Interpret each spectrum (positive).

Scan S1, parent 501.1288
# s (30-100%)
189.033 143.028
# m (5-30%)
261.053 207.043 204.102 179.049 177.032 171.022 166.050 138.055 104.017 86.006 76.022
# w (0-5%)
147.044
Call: Ion formula probably C19H25N4O10S+. Confidence 0.64. Elutes at 1.3 min.
Assigned peaks: 261.053 C9H13N2O5S+; 204.102 C12H14NO2+; 177.032 C5H9N2O3S+; 166.050 C8H8NO3+; 147.044 C9H7O2+; 143.028 C5H7N2OS+; 138.055 C7H8NO2+; 104.017 C3H6NOS+; 86.006 C3H4NS+; 76.022 C2H6NS+

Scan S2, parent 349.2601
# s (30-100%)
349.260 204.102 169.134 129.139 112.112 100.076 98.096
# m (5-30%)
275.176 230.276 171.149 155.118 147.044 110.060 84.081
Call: Ion formula probably C19H33N4O2+. Confidence 0.61. Elutes at 1.3 min.
Ranked candidates for C19H32N4O2 [M+H]+: 0.09 8-(4-hydroxyphenyl)-1,5,9,13-tetrazacycloheptadecan-6-one, OC1=NCCCNCCCCNCCCNC(c2ccc(O)cc2)C1 (in silico); 0.04 8-(3-hydroxyphenyl)-1,5,9,13-tetrazacycloheptadecan-6-one, O=C1CC(c2cccc(O)c2)NCCCNCCCCNCCCN1; 0.03 NCCCNCCCCNCCCNC(=O)C=Cc1ccc(O)cc1 (in silico); 0.84 other
Assigned peaks: 349.260 precursor; 275.176 C16H23N2O2+ loss of C3H10N2; 204.102 C12H14NO2+; 171.149 C9H19N2O+; 169.134 C9H17N2O+; 155.118 C8H15N2O+; 147.044 C9H7O2+; 129.139 C7H17N2+; 112.112 C7H14N+; 110.060 C6H8NO+; 100.076 C5H10NO+; 98.096 C6H12N+; 84.081 C5H10N+

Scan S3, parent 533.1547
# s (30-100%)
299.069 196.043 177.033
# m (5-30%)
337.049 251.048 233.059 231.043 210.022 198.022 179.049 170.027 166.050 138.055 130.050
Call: Likely formula C20H28N4O11S ([M+H]+, ion C20H29N4O11S+). Confidence 0.81. Elutes at 1.3 min.
Assigned peaks: 337.049 C14H13N2O6S+; 299.069 C12H15N2O5S+; 210.022 C9H8NO3S+; 198.022 C8H8NO3S+; 196.043 C9H10NO2S+; 170.027 C7H8NO2S+; 166.050 C8H8NO3+; 138.055 C7H8NO2+; 130.050 C5H8NO3+

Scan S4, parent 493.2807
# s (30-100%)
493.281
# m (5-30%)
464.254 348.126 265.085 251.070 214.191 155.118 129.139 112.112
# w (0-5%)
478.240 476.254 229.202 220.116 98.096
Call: Ion formula probably C28H37N4O4+. Confidence 0.72. Elutes at 1.3 min.
Ranked candidates for C28H36N4O4 [M+H]+: 0.35 O=C1C2c3cc(ccc3OC2c2ccc(O)cc2)C2CC(O)=NCCCN1CCCCNCCCN2; 0.06 O=C1CC2NCCCNCCCCN(CCCN1)C(=O)C=Cc1ccc(O)c(c1)Oc1ccc2cc1; 0.05 O=C1CC2NCCCNCCCCN(CCCN1)C(=O)C1c3c(cccc32)OC1c1ccc(O)cc1; 0.54 other
Assigned peaks: 493.281 precursor; 476.254 C28H34N3O4+ loss of NH3; 464.254 C27H34N3O4+ loss of CH3N; 265.085 C17H13O3+; 251.070 C16H11O3+; 229.202 C11H25N4O+; 214.191 C11H24N3O+; 155.118 C8H15N2O+; 129.139 C7H17N2+; 112.112 C7H14N+; 98.096 C6H12N+

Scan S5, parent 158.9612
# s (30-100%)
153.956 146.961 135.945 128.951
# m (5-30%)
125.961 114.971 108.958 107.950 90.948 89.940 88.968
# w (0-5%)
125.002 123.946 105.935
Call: Likely inorganic or metal-containing ion. Confidence 0.80. Elutes at 1.4 min.

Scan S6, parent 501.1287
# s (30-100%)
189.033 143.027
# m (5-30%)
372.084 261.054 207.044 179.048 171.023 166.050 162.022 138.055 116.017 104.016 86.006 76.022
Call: Ion formula probably C19H25N4O10S+. Confidence 0.64. Elutes at 1.4 min.
Assigned peaks: 372.084 C17H14N3O7+; 166.050 C8H8NO3+; 162.022 C5H8NO3S+; 143.027 C5H7N2OS+; 138.055 C7H8NO2+; 116.017 C4H6NOS+; 104.016 C3H6NOS+; 86.006 C3H4NS+; 76.022 C2H6NS+

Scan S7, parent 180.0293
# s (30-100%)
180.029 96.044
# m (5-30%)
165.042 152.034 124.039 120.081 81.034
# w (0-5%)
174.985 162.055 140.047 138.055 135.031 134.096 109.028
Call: The ion is C8H6NO4+. A better scan would help confirm this. Confidence 0.97. Elutes at 1.4 min.
Ranked candidates for C8H5NO4 [M+H]+: 0.26 7-hydroxy-4H-1,4-benzoxazine-2,3-dione, O=c1[nH]c2ccc(O)cc2oc1=O; 0.74 other
Assigned peaks: 180.029 precursor; 152.034 C7H6NO3+ loss of CO; 124.039 C6H6NO2+ loss of C2O2; 109.028 C6H5O2+ loss of C2HNO2; 96.044 C5H6NO+ loss of C3O3; 81.034 C5H5O+ loss of C3HNO3

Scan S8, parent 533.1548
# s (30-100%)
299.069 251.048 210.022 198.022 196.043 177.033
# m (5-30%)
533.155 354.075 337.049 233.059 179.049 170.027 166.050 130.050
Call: Likely formula C20H28N4O11S ([M+H]+, ion C20H29N4O11S+). Likely class: Carboxylic acids and derivatives. Confidence 0.81. Elutes at 1.4 min.
Assigned peaks: 533.155 precursor; 354.075 C14H16N3O6S+; 337.049 C14H13N2O6S+; 299.069 C12H15N2O5S+; 210.022 C9H8NO3S+; 198.022 C8H8NO3S+; 196.043 C9H10NO2S+; 170.027 C7H8NO2S+; 166.050 C8H8NO3+; 130.050 C5H8NO3+

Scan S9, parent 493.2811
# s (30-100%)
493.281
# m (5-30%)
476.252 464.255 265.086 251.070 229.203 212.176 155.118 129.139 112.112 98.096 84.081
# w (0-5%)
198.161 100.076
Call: Ion formula probably C28H37N4O4+. Confidence 0.72. Elutes at 1.4 min.
Ranked candidates for C28H36N4O4 [M+H]+: 0.35 O=C1C2c3cc(ccc3OC2c2ccc(O)cc2)C2CC(O)=NCCCN1CCCCNCCCN2; 0.06 O=C1CC2NCCCNCCCCN(CCCN1)C(=O)C=Cc1ccc(O)c(c1)Oc1ccc2cc1; 0.05 O=C1CC2NCCCNCCCCN(CCCN1)C(=O)C1c3c(cccc32)OC1c1ccc(O)cc1; 0.54 other
Assigned peaks: 493.281 precursor; 476.252 C28H34N3O4+ loss of NH3; 464.255 C27H34N3O4+ loss of CH3N; 265.086 C17H13O3+; 251.070 C16H11O3+; 229.203 C11H25N4O+; 212.176 C11H22N3O+; 198.161 C10H20N3O+; 155.118 C8H15N2O+; 129.139 C7H17N2+; 112.112 C7H14N+; 100.076 C5H10NO+; 98.096 C6H12N+; 84.081 C5H10N+

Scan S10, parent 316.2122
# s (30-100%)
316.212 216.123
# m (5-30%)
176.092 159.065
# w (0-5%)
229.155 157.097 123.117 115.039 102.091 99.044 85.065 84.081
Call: [M+H]+ of C16H29NO5; best candidate, uncertain: COC(=O)CCC(=O)OCCN1C(C)(C)CC(O)CC1(C)C. Confidence 0.66. Elutes at 1.5 min.
Ranked candidates for C16H29NO5 [M+H]+: 0.66 COC(=O)CCC(=O)OCCN1C(C)(C)CC(O)CC1(C)C; 0.06 C=C(CC(=O)OC)OOCCN1C(C)(C)CC(O)CC1(C)C; 0.03 COC(=O)CCC(=O)OCCN1C(C)(C)CCC(O)C1(C)C; 0.25 other
Assigned peaks: 316.212 precursor; 216.123 C10H18NO4+; 176.092 C7H14NO4+; 159.065 C7H11O4+; 115.039 C5H7O3+; 102.091 C5H12NO+; 99.044 C5H7O2+; 85.065 C5H9O+; 84.081 C5H10N+

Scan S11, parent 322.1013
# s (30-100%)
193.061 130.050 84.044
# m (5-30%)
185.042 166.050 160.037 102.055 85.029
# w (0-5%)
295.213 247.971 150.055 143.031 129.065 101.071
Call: Ion formula probably C14H16N3O6+. Confidence 0.73. Elutes at 1.5 min.
Assigned peaks: 193.061 C9H9N2O3+; 166.050 C8H8NO3+; 130.050 C5H8NO3+; 129.065 C5H9N2O2+; 102.055 C4H8NO2+; 85.029 C4H5O2+; 84.044 C4H6NO+

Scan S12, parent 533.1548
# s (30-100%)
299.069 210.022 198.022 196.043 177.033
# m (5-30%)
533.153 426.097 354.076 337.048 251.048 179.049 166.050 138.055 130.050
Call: Likely formula C20H28N4O11S ([M+H]+, ion C20H29N4O11S+). Confidence 0.81. Elutes at 1.5 min.
Assigned peaks: 533.153 precursor; 426.097 C17H20N3O8S+; 354.076 C14H16N3O6S+; 337.048 C14H13N2O6S+; 299.069 C12H15N2O5S+; 210.022 C9H8NO3S+; 198.022 C8H8NO3S+; 196.043 C9H10NO2S+; 166.050 C8H8NO3+; 138.055 C7H8NO2+; 130.050 C5H8NO3+

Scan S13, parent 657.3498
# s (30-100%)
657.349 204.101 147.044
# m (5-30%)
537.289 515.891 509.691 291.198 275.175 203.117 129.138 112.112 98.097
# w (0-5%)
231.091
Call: Ion formula probably C34H49N4O9+. Confidence 0.74. Elutes at 1.5 min.
Ranked candidates for C34H48N4O9 [M+H]+: 0.11 O=C1CC(c2ccc(O)cc2)NCCCNCCCCN(C(=O)C=Cc2ccc(OC3OC(CO)C(O)C(O)C3O)cc2)CCCN1 (in silico); 0.03 O=C1CC(c2ccc(OC3OC(CO)C(O)C(O)C3O)cc2)NCCCNCCCCN(C(=O)C=Cc2ccc(O)cc2)CCCN1 (in silico); 0.86 other
Assigned peaks: 657.349 precursor; 275.175 C16H23N2O2+; 231.091 C16H11N2+; 204.101 C12H14NO2+; 203.117 C12H15N2O+; 147.044 C9H7O2+; 129.138 C7H17N2+; 112.112 C7H14N+; 98.097 C6H12N+

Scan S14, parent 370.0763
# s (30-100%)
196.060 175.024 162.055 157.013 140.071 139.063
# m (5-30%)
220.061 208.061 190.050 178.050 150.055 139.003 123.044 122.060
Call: The ion is C15H16NO10+. A better scan would help confirm this. Confidence 0.95. Elutes at 1.5 min.
Assigned peaks: 220.061 C11H10NO4+; 208.061 C10H10NO4+; 196.060 C9H10NO4+; 190.050 C10H8NO3+; 178.050 C9H8NO3+; 175.024 C6H7O6+; 162.055 C9H8NO2+; 157.013 C6H5O5+; 150.055 C8H8NO2+; 140.071 C7H10NO2+; 139.063 C7H9NO2+•; 123.044 C7H7O2+; 122.060 C7H8NO+

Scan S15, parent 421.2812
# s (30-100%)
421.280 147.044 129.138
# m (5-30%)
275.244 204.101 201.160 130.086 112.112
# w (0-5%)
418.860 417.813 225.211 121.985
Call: Likely formula C22H36N4O4 ([M+H]+, ion C22H37N4O4+). Confidence 0.88. Elutes at 1.5 min.
Assigned peaks: 421.280 precursor; 275.244 C13H31N4O2+; 204.101 C12H14NO2+; 201.160 C10H21N2O2+; 147.044 C9H7O2+; 130.086 C6H12NO2+; 129.138 C7H17N2+; 112.112 C7H14N+

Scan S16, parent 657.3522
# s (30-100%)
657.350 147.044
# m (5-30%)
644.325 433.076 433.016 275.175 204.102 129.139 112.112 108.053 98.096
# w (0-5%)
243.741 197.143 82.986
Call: Ion formula probably C34H49N4O9+. Confidence 0.74. Elutes at 1.6 min.
Ranked candidates for C34H48N4O9 [M+H]+: 0.11 O=C1CC(c2ccc(O)cc2)NCCCNCCCCN(C(=O)C=Cc2ccc(OC3OC(CO)C(O)C(O)C3O)cc2)CCCN1 (in silico); 0.03 O=C1CC(c2ccc(OC3OC(CO)C(O)C(O)C3O)cc2)NCCCNCCCCN(C(=O)C=Cc2ccc(O)cc2)CCCN1 (in silico); 0.86 other
Assigned peaks: 657.350 precursor; 275.175 C16H23N2O2+; 204.102 C12H14NO2+; 147.044 C9H7O2+; 129.139 C7H17N2+; 112.112 C7H14N+; 98.096 C6H12N+

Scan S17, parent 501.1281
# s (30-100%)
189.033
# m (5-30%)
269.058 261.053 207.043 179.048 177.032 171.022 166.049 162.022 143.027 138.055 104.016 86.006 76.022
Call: Ion formula probably C19H25N4O10S+. Confidence 0.64. Elutes at 1.6 min.
Assigned peaks: 177.032 C5H9N2O3S+; 166.049 C8H8NO3+; 162.022 C5H8NO3S+; 143.027 C5H7N2OS+; 138.055 C7H8NO2+; 104.016 C3H6NOS+; 86.006 C3H4NS+; 76.022 C2H6NS+

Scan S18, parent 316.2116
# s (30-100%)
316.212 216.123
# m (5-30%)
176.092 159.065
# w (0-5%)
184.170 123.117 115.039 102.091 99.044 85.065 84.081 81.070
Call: [M+H]+ of C16H29NO5; best candidate, uncertain: COC(=O)CCC(=O)OCCN1C(C)(C)CC(O)CC1(C)C. Confidence 0.66. Elutes at 1.6 min.
Ranked candidates for C16H29NO5 [M+H]+: 0.66 COC(=O)CCC(=O)OCCN1C(C)(C)CC(O)CC1(C)C; 0.06 C=C(CC(=O)OC)OOCCN1C(C)(C)CC(O)CC1(C)C; 0.03 COC(=O)CCC(=O)OCCN1C(C)(C)CCC(O)C1(C)C; 0.25 other
Assigned peaks: 316.212 precursor; 216.123 C10H18NO4+; 176.092 C7H14NO4+; 159.065 C7H11O4+; 123.117 C9H15+; 115.039 C5H7O3+; 102.091 C5H12NO+; 99.044 C5H7O2+; 85.065 C5H9O+; 84.081 C5H10N+

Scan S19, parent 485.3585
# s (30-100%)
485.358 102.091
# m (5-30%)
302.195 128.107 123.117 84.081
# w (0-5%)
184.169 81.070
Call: [M+H]+ of C26H48N2O6, probably CC1(C)CC(OC(=O)CCC(=O)OC2CC(C)(C)N(CCO)C(C)(C)C2)CC(C)(C)N1CCO. Likely class: Piperidines. Confidence 0.72. Elutes at 1.6 min.
Ranked candidates for C26H48N2O6 [M+H]+: 0.72 CC1(C)CC(OC(=O)CCC(=O)OC2CC(C)(C)N(CCO)C(C)(C)C2)CC(C)(C)N1CCO; 0.04 CCON1C(C)(C)CC(OC(=O)CCC(=O)OC2CC(C)(C)N(OCC)C(C)(C)C2)CC1(C)C; 0.24 other
Assigned peaks: 485.358 precursor; 302.195 C15H28NO5+ from *OC(=O)CCC(=O)OC1CC(C)(C)N(CCO)C(C)(C)C1; 128.107 C7H14NO+; 123.117 C9H15+; 102.091 C5H12NO+; 84.081 C5H10N+ tetrahydropyridinium (piperidine type)

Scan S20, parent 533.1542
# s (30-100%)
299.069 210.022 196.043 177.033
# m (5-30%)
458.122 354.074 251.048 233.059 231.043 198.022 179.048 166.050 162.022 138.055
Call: Likely formula C20H28N4O11S ([M+H]+, ion C20H29N4O11S+). Likely class: Carboxylic acids and derivatives. Confidence 0.81. Elutes at 1.6 min.
Assigned peaks: 458.122 C18H24N3O9S+ loss of C2H5NO2; 354.074 C14H16N3O6S+; 299.069 C12H15N2O5S+; 233.059 C8H13N2O4S+; 210.022 C9H8NO3S+; 198.022 C8H8NO3S+; 196.043 C9H10NO2S+; 166.050 C8H8NO3+; 162.022 C5H8NO3S+; 138.055 C7H8NO2+

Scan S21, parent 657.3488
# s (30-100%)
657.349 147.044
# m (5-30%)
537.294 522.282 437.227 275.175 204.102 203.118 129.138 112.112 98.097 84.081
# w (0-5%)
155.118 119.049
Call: Ion formula probably C34H49N4O9+. Confidence 0.74. Elutes at 1.6 min.
Ranked candidates for C34H48N4O9 [M+H]+: 0.11 O=C1CC(c2ccc(O)cc2)NCCCNCCCCN(C(=O)C=Cc2ccc(OC3OC(CO)C(O)C(O)C3O)cc2)CCCN1 (in silico); 0.03 O=C1CC(c2ccc(OC3OC(CO)C(O)C(O)C3O)cc2)NCCCNCCCCN(C(=O)C=Cc2ccc(O)cc2)CCCN1 (in silico); 0.86 other
Assigned peaks: 657.349 precursor; 522.282 C26H40N3O8+; 437.227 C22H33N2O7+; 275.175 C16H23N2O2+; 204.102 C12H14NO2+; 203.118 C12H15N2O+; 155.118 C8H15N2O+; 147.044 C9H7O2+; 129.138 C7H17N2+; 119.049 C8H7O+; 112.112 C7H14N+; 98.097 C6H12N+; 84.081 C5H10N+

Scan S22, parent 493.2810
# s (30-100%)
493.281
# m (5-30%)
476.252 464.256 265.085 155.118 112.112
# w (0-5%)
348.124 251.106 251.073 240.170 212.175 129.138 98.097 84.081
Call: [M+H]+ of C28H36N4O4; a weak lead is O=C1C2c3cc(ccc3OC2c2ccc(O)cc2)C2CC(O)=NCCCN1CCCCNCCCN2 or something close to it. Confidence 0.52. Elutes at 1.6 min.
Ranked candidates for C28H36N4O4 [M+H]+: 0.42 O=C1C2c3cc(ccc3OC2c2ccc(O)cc2)C2CC(O)=NCCCN1CCCCNCCCN2; 0.13 O=C1CC2NCCCNCCCCN(CCCN1)C(=O)C1c3c(cccc32)OC1c1ccc(O)cc1; 0.06 O=C1CC2NCCCNCCCCN(CCCN1)C(=O)C=Cc1ccc(O)c(c1)Oc1ccc2cc1; 0.39 other
Assigned peaks: 493.281 precursor; 464.256 C27H34N3O4+ loss of CH3N; 348.124 C21H18NO4+; 240.170 C12H22N3O2+; 212.175 C11H22N3O+; 155.118 C8H15N2O+; 129.138 C7H17N2+; 112.112 C7H14N+; 98.097 C6H12N+; 84.081 C5H10N+

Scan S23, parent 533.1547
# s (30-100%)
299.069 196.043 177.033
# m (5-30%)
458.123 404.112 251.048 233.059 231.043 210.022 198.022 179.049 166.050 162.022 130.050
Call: Likely formula C20H28N4O11S ([M+H]+, ion C20H29N4O11S+). Likely class: Carboxylic acids and derivatives. Confidence 0.81. Elutes at 1.7 min.
Assigned peaks: 458.123 C18H24N3O9S+ loss of C2H5NO2; 404.112 C15H22N3O8S+; 299.069 C12H15N2O5S+; 210.022 C9H8NO3S+; 198.022 C8H8NO3S+; 196.043 C9H10NO2S+; 166.050 C8H8NO3+; 162.022 C5H8NO3S+; 130.050 C5H8NO3+

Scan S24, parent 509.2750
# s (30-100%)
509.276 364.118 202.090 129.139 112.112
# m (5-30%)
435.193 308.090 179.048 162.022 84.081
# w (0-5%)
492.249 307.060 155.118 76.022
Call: Likely formula C28H36N4O5 ([M+H]+, ion C28H37N4O5+). A better scan would help confirm this. Confidence 0.90. Elutes at 1.7 min.
Assigned peaks: 509.276 precursor; 492.249 C28H34N3O5+ loss of NH3; 435.193 C25H27N2O5+ loss of C3H10N2; 364.118 C21H18NO5+; 308.090 C16H12N4O3+•; 307.060 C18H11O5+; 179.048 C13H7O+; 155.118 C8H15N2O+; 129.139 C7H17N2+; 112.112 C7H14N+; 84.081 C5H10N+

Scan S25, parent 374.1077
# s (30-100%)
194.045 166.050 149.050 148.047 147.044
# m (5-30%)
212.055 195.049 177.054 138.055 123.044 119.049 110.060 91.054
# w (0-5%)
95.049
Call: [M+H]+ of C15H19NO10; probably DIMBOA + O-Hex, COc1ccc2c(c1)OC(OC1OC(CO)C(O)C(O)C1O)C(=O)N2O or a near isomer. Likely class: Organooxygen compounds. Confidence 0.87. Elutes at 1.9 min.
Ranked candidates for C15H19NO10 [M+H]+: 0.87 DIMBOA + O-Hex, COc1ccc2c(c1)OC(OC1OC(CO)C(O)C(O)C1O)C(=O)N2O; 0.13 other
Assigned peaks: 212.055 C9H10NO5+; 194.045 C9H8NO4+; 177.054 C10H9O3+; 166.050 C8H8NO3+; 147.044 C9H7O2+; 138.055 C7H8NO2+; 123.044 C7H7O2+; 119.049 C8H7O+; 110.060 C6H8NO+; 95.049 C6H7O+; 91.054 C7H7+

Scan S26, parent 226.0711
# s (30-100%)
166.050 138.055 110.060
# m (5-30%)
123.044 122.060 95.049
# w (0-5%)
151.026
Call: [M+H]+ of C10H11NO5; best candidate, uncertain: HDMBOA, COc1ccc2c(c1)OC(O)C(=O)N2OC. Confidence 0.66. Elutes at 2.0 min.
Ranked candidates for C10H11NO5 [M+H]+: 0.66 HDMBOA, COc1ccc2c(c1)OC(O)C(=O)N2OC; 0.03 COC(=O)C(=O)Nc1cc(OC)ccc1O (in silico); 0.31 other
Assigned peaks: 166.050 C8H8NO3+ loss of C2H4O2; 138.055 C7H8NO2+ loss of C3H4O3; 123.044 C7H7O2+; 122.060 C7H8NO+; 110.060 C6H8NO+; 95.049 C6H7O+

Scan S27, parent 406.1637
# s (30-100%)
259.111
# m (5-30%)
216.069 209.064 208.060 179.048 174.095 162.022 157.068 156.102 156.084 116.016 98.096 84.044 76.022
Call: Ion formula probably C16H28N3O7S+. Confidence 0.67. Elutes at 2.0 min.
Ranked candidates for C16H27N3O7S [M+H]+: 0.26 CCCC(CC=O)SCC(NC(=O)CCC(N)C(=O)O)C(=O)NCC(=O)O; 0.74 other
Assigned peaks: 259.111 C11H19N2O3S+; 216.069 C9H14NO3S+; 209.064 C11H13O2S+; 208.060 C10H10NO4+; 174.095 C8H16NOS+; 162.022 C5H8NO3S+; 157.068 C8H13OS+; 156.102 C8H14NO2+; 156.084 C8H14NS+; 116.016 C4H6NOS+; 98.096 C6H12N+; 84.044 C4H6NO+; 76.022 C2H6NS+

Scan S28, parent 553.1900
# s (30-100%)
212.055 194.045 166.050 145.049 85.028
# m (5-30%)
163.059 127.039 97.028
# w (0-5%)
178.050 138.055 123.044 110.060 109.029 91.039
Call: [M+NH4]+ of C21H29NO15; a weak lead is DIBOA dihexose, COc1ccc2c(c1)OC(OC1OC(CO)C(O)C(OC3OC(CO)C(O)C(O)C3O)C1O)C(=O)N2O or something close to it. Likely class: Benzoxazines. Confidence 0.53. Elutes at 2.0 min.
Ranked candidates for C21H29NO15 [M+NH4]+: 0.26 DIBOA dihexose, COc1ccc2c(c1)OC(OC1OC(CO)C(O)C(OC3OC(CO)C(O)C(O)C3O)C1O)C(=O)N2O; 0.13 COc1ccc2c(c1)OC(OC1OC(CO)C(O)C(O)C1O)C(=O)N2OC1OC(CO)C(O)C(O)C1O; 0.05 COc1ccc2c(c1)OC(OC1OC(COC3OC(CO)C(O)C(O)C3O)C(O)C(O)C1O)C(=O)N2O (in silico); 0.03 COc1ccc2c(c1)OC(OC1OC(CO)C(OC3OC(CO)C(O)C(O)C3O)C(O)C1O)C(=O)N2O (in silico); 0.03 DIMBOA + O-Hex-Hex, COc1ccc2c(c1)OC(OC1OC(CO)C(O)C(O)C1OC1OC(CO)C(O)C(O)C1O)C(=O)N2O (in silico); 0.50 other
Assigned peaks: 212.055 C9H10NO5+; 194.045 C9H8NO4+; 166.050 C8H8NO3+; 163.059 C6H11O5+; 145.049 C6H9O4+; 127.039 C6H7O3+; 110.060 C6H8NO+; 109.029 C6H5O2+; 97.028 C5H5O2+; 85.028 C4H5O2+

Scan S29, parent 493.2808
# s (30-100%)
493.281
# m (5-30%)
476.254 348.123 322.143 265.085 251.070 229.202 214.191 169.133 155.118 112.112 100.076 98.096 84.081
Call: [M+H]+ of C28H36N4O4; a weak lead is O=C1C2c3cc(ccc3OC2c2ccc(O)cc2)C2CC(O)=NCCCN1CCCCNCCCN2 or something close to it. Confidence 0.50. Elutes at 2.0 min.
Ranked candidates for C28H36N4O4 [M+H]+: 0.28 O=C1C2c3cc(ccc3OC2c2ccc(O)cc2)C2CC(O)=NCCCN1CCCCNCCCN2; 0.17 O=C1CC2NCCCNCCCCN(CCCN1)C(=O)C=Cc1ccc(O)c(c1)Oc1ccc2cc1; 0.05 O=C1CC2NCCCCNCCCN(CCCN1)C(=O)C1c3cc2ccc3OC1c1ccc(O)cc1; 0.04 O=C1CC2NCCCNCCCCN(CCCN1)C(=O)C1c3c(cccc32)OC1c1ccc(O)cc1; 0.46 other
Assigned peaks: 493.281 precursor; 476.254 C28H34N3O4+ loss of NH3; 348.123 C21H18NO4+; 322.143 C20H20NO3+; 265.085 C17H13O3+; 251.070 C16H11O3+; 229.202 C11H25N4O+; 214.191 C11H24N3O+; 169.133 C9H17N2O+; 155.118 C8H15N2O+; 112.112 C7H14N+; 100.076 C5H10NO+; 98.096 C6H12N+; 84.081 C5H10N+

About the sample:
Organism: Zea mays, Bacillus subtilis
Mass spectrometer: Q-Exactive
Preparation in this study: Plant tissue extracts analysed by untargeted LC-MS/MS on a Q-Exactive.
Run details: material: sprout; time: time point T3
Dataset: Corn Time Laps II
Repository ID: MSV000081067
